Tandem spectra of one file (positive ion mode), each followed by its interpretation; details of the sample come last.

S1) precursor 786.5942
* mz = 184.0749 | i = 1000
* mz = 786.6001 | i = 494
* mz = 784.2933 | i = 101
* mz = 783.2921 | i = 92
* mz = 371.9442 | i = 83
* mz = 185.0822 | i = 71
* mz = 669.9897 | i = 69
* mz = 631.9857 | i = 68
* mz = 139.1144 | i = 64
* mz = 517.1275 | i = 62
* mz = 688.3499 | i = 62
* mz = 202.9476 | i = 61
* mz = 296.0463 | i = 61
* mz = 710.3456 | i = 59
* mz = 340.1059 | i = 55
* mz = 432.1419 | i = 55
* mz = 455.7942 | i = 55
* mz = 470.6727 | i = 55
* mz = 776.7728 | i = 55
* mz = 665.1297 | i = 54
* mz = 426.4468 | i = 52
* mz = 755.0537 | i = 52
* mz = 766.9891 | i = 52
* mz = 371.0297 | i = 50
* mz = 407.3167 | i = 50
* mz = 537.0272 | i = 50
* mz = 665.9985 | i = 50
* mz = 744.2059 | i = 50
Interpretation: Tentative composition C44H85NO8P+. This scan alone may not settle the call. RT = 5.1 min.
Peak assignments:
786.6001 = C44H85NO8P+ precursor
407.3167 = C25H43O4+
185.0822 = C9H13O4+

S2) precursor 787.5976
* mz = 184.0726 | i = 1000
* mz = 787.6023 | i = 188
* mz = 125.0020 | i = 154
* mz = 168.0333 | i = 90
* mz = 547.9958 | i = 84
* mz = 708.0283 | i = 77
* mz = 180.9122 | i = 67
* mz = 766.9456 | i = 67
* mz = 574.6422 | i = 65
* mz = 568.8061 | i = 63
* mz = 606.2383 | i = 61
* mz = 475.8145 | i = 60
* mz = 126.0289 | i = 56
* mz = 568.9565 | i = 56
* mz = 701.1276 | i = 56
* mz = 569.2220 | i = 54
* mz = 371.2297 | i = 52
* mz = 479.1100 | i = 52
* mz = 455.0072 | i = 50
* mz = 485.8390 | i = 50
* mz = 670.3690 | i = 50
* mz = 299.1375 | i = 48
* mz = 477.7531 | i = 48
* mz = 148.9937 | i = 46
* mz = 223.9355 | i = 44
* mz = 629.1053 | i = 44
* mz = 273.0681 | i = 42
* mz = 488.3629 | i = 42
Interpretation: Tentative composition C43H84N2O8P+. RT = 5.1 min.
Peak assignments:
787.6023 = C43H84N2O8P+ precursor
371.2297 = C15H36N2O6P+
184.0726 = C5H15NO4P+

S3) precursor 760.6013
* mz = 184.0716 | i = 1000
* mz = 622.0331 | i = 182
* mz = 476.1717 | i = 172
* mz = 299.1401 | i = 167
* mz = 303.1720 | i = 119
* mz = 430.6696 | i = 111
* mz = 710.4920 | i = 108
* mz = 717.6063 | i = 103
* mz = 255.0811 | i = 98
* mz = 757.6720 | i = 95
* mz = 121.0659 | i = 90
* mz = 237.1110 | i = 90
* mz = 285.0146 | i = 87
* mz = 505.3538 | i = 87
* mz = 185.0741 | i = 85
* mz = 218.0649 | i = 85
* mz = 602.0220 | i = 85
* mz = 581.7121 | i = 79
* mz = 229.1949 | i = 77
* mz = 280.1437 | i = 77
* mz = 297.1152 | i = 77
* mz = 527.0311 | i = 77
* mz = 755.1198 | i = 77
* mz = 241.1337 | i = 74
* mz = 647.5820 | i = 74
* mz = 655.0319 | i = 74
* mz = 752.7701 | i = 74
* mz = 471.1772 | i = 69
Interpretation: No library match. No formula scored well. Small ions: 121.0659 C8H9O+. RT = 4.8 min

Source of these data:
Organism or sample type: Homo sapiens
Instrument: impact
Material: feces
Time: day 12
Clinical group: healthy
Method: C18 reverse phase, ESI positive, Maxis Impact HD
Extract: ethanol-water (9:1)
Study: Malawi Legume Study
Repository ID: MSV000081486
